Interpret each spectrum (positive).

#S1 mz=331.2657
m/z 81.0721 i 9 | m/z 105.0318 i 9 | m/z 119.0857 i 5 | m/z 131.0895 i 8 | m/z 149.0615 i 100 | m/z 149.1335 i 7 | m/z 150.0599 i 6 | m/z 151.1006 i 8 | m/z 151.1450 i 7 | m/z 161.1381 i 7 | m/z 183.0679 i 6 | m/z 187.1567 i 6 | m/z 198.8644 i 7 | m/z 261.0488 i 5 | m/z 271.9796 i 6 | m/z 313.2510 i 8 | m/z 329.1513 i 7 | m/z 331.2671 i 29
Ion formula C22H35O2+; adduct and structure open. This scan alone may not settle the call. Some main peaks are unassigned, so the spectrum may be mixed. RT 7.2 min.

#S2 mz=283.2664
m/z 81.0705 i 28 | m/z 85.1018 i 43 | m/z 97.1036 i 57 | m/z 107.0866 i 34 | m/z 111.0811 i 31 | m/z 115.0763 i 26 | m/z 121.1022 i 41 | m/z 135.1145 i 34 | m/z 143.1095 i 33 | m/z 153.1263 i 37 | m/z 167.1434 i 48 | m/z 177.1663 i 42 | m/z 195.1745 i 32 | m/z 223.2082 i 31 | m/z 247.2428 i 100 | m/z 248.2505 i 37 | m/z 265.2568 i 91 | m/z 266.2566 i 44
Mass differences fit H2O to 265.2568. Fragments with one fitting formula: 115.0763 C6H11O2+, 81.0705 C6H9+. RT 7.6 min.

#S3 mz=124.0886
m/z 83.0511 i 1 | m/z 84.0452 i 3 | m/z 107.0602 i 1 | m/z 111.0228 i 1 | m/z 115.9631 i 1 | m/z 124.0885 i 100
Fragments with one fitting formula: 107.0602 C6H7N2+. RT 7.6 min.

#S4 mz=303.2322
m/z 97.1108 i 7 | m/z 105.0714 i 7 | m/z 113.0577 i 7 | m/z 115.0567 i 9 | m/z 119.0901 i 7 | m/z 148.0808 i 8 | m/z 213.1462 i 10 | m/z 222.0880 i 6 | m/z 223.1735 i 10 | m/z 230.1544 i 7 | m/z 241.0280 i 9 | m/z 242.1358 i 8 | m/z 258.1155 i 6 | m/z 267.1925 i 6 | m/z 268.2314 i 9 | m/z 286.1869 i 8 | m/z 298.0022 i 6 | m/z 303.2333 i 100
Best ion formula, uncertain: C20H31O2+. This scan alone may not settle the call. RT 7.2 min.

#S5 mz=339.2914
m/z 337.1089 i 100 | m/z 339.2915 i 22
Best ion formula, uncertain: C21H39O3+. This scan alone may not settle the call. Some main peaks are unassigned, so the spectrum may be mixed. RT 7.4 min.

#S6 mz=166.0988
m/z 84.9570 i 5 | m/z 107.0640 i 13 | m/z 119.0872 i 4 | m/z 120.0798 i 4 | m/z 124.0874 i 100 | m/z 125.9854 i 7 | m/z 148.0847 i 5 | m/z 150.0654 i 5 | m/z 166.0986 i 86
Best ion formula, uncertain: C8H12N3O+. This scan alone may not settle the call. RT 7.1 min.
Fragment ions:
m/z 124.0874 C6H10N3+ loss of C2H2O
m/z 150.0654 C7H8N3O+ loss of CH4
m/z 166.0986 C8H12N3O+ precursor

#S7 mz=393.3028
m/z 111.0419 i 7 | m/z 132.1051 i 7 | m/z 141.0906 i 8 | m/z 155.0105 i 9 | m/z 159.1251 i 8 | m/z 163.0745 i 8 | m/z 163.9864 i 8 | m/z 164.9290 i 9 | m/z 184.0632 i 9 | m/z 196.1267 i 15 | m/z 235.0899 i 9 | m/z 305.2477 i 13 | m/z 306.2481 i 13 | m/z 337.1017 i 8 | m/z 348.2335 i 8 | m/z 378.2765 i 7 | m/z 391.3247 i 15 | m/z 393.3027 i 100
Best ion formula, uncertain: C24H41O4+. This scan alone may not settle the call. RT 7.7 min.

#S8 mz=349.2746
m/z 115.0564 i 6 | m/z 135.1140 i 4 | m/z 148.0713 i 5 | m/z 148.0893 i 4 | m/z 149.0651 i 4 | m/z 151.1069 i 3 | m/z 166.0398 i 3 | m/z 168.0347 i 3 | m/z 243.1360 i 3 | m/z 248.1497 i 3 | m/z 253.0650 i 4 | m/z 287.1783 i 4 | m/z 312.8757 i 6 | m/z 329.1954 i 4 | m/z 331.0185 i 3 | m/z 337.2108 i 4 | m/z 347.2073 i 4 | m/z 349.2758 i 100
Best ion formula, uncertain: C22H37O3+. This scan alone may not settle the call. RT 7.1 min.

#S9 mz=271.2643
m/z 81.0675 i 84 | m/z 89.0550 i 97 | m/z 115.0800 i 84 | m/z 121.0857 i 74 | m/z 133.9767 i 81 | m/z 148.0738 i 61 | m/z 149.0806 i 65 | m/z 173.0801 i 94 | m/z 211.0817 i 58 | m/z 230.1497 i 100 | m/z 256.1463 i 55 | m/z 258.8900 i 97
Ion formula C17H35O2+; adduct and structure open. This scan alone may not settle the call. RT 7.8 min.

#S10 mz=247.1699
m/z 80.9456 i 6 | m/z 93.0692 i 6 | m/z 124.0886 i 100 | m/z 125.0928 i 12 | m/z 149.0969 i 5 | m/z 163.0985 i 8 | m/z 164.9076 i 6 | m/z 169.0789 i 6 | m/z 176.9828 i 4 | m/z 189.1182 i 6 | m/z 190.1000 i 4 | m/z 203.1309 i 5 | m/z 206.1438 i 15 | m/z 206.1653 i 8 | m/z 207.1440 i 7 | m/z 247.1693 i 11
Best ion formula, uncertain: C16H23O2+. RT 7.9 min.
Fragment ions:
m/z 93.0692 C7H9+
m/z 149.0969 C10H13O+ loss of C6H10O
m/z 247.1693 C16H23O2+ precursor

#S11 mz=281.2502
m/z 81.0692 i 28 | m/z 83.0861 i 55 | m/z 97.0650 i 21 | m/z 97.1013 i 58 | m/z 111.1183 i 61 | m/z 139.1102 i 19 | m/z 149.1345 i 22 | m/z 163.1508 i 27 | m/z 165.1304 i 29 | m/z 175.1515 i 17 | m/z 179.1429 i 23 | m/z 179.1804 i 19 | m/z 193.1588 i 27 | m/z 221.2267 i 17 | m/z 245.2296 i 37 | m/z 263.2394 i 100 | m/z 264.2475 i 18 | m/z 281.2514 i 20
Ion formula C18H33O2+; adduct and structure open. This scan alone may not settle the call. RT 7.2 min.

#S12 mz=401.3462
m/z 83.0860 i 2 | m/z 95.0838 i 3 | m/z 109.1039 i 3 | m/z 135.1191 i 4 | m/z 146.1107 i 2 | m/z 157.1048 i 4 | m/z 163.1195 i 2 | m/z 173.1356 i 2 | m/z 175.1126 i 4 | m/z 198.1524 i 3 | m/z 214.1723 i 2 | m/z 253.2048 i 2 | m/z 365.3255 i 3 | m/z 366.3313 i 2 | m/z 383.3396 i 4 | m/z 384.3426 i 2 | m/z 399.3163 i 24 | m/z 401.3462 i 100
Mass differences fit 2 H2O to 365.3255. Fragments with one fitting formula: 83.0860 C6H11+. RT 8.0 min.

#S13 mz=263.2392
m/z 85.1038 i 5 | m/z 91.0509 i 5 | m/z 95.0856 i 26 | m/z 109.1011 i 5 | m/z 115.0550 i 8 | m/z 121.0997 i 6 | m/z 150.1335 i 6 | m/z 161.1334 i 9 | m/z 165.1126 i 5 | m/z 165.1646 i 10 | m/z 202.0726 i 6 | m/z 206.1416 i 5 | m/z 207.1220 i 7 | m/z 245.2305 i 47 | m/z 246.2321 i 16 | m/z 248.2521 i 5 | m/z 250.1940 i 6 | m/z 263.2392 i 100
Ion formula C18H31O+; adduct and structure open. This scan alone may not settle the call. RT 7.2 min.

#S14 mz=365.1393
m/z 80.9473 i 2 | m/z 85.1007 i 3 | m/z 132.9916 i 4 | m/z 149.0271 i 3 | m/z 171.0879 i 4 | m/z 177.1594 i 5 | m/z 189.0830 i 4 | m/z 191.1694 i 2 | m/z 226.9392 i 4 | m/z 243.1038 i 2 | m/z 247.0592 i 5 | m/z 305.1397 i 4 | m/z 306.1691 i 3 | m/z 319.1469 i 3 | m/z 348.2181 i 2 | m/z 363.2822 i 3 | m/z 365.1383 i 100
Best ion formula, uncertain: C20H22NaO5+. Another ion of the same compound would help confirm this. RT 7.3 min.

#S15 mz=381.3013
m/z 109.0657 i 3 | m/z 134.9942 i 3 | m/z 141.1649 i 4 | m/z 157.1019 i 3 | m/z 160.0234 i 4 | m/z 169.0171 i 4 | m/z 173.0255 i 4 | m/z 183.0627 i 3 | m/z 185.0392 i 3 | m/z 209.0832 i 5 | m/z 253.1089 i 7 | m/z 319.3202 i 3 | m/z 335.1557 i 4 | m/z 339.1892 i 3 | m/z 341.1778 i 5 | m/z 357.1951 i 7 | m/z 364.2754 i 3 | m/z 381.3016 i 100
Best ion formula, uncertain: C23H41O4+. This scan alone may not settle the call. RT 7.7 min.

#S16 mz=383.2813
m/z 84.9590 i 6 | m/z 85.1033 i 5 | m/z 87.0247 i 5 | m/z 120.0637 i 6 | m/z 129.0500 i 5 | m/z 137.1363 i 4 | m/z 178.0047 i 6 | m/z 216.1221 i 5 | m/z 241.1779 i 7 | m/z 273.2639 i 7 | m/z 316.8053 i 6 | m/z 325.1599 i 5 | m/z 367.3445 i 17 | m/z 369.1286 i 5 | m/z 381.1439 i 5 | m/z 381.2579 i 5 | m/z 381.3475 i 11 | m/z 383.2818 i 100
Best ion formula, uncertain: C22H39O5+. This scan alone may not settle the call. RT 7.2 min.

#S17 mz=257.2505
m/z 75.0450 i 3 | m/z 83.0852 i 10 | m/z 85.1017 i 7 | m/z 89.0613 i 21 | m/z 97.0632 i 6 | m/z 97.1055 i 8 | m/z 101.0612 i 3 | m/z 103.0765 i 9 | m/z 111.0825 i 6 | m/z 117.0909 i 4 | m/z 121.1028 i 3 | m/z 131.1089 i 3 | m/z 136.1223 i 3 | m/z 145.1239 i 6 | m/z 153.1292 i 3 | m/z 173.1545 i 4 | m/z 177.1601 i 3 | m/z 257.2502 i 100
Fragments with one fitting formula: 103.0765 C5H11O2+, 75.0450 C3H7O2+. RT 7.5 min.

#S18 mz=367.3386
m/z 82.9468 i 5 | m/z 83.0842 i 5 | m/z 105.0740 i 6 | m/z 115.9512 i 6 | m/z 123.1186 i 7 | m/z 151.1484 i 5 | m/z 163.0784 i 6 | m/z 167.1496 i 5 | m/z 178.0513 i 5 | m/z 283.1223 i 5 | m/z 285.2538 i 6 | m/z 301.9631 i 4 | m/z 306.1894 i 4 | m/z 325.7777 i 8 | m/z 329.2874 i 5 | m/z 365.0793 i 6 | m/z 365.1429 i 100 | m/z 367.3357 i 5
Best ion formula, uncertain: C27H43+. This scan alone may not settle the call. Some main peaks are unassigned, so the spectrum may be mixed. RT 7.3 min.

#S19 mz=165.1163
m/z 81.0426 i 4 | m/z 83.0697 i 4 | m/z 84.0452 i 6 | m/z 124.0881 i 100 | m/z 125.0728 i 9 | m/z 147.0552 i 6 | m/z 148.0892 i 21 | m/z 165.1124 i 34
Mass differences fit NH3 to 148.0892. RT 8.1 min.

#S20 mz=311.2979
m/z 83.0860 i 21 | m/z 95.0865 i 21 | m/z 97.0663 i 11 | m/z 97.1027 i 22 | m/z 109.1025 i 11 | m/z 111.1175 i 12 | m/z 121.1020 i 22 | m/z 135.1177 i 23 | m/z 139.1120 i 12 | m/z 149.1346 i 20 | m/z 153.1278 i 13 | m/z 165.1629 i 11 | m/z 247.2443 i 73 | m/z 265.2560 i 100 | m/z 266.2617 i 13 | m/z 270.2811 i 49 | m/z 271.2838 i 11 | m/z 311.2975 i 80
Mass differences fit C2H6O to 265.2560. Fragments with one fitting formula: 111.1175 C8H15+, 109.1025 C8H13+, 95.0865 C7H11+, 83.0860 C6H11+. RT 7.5 min.

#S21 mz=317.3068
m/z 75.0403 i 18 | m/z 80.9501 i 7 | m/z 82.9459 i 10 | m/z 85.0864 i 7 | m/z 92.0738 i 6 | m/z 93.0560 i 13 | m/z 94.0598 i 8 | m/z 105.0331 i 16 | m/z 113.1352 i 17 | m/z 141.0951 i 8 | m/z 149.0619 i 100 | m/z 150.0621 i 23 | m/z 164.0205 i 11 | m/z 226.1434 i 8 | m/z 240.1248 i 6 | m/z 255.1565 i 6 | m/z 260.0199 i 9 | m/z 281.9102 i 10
Best ion formula, uncertain: C19H41O3+. This scan alone may not settle the call. Some main peaks are unassigned, so the spectrum may be mixed. RT 7.4 min.

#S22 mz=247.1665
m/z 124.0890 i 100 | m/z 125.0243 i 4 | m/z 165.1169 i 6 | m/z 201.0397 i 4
Ion formula C12H19N6+; adduct and structure open. This scan alone may not settle the call. Some main peaks are unassigned, so the spectrum may be mixed. RT 7.8 min.

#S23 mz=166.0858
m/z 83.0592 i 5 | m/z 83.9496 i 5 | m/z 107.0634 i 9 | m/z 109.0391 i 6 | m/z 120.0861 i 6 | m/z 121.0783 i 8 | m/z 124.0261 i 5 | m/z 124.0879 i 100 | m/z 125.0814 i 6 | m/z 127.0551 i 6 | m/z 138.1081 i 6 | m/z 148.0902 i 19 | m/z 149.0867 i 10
Best ion formula, uncertain: C9H12NO2+. This scan alone may not settle the call. RT 7.9 min.

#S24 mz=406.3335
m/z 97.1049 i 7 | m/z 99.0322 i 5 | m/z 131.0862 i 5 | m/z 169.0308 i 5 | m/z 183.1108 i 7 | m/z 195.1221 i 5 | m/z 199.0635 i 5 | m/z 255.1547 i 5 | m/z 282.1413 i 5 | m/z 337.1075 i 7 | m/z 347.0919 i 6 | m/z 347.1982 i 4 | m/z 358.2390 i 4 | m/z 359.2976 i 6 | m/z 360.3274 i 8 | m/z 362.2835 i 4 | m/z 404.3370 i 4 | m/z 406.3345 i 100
Best ion formula, uncertain: C25H44NO3+. RT 7.6 min.

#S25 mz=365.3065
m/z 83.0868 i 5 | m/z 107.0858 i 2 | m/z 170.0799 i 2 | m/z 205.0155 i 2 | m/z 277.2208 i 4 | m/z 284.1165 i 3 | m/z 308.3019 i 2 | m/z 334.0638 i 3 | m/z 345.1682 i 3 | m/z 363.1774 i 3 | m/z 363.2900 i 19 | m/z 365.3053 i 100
Best ion formula, uncertain: C23H41O3+. This scan alone may not settle the call. RT 7.5 min.

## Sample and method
Organism: Homo sapiens
MS platform: impact
Study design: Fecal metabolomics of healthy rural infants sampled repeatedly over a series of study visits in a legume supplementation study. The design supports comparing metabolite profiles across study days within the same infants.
Time: day 2
Extract: ethanol-water (9:1)
Material: feces
Clinical group: healthy
Method: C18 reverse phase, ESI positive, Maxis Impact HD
Data set: Malawi Legume Study
Tags: Stool, metabolomics
